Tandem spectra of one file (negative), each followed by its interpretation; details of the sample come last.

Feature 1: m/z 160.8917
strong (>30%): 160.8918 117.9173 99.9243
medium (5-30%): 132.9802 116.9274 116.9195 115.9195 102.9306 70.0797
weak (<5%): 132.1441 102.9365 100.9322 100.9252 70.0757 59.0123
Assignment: Likely inorganic or metal-containing ion. Estimated probability 0.80. The spectrum may be mixed. Elutes at 1606 s. Collision energy 21.5.

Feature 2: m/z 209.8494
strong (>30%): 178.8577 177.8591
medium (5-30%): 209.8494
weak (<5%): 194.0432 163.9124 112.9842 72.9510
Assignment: Likely inorganic or metal-containing ion. A better scan would help confirm this. Estimated probability 0.78. Elutes at 1605 s. Collision energy 21.5.

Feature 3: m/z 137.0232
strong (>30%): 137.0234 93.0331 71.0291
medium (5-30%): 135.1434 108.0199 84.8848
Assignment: Mass differences fit CO2 to 93.0331. No formula scored well. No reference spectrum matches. Elutes at 1606 s. Collision energy 21.5.

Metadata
Sample origin: Solanum lycopersicum
Mass spectrometer: Thermo Q Exactive Plus Orbitrap
Sample: material: roots; treatment: hypoxia (48 h waterlogging); method: C30 reversed phase, negative mode; extract: isopropanol/chloroform/methanol lipid extraction; strain: Moneymaker; chromatography: Reversed phase; Thermo Accucore C30 (150 x 2.1mm,2.6um)
Project: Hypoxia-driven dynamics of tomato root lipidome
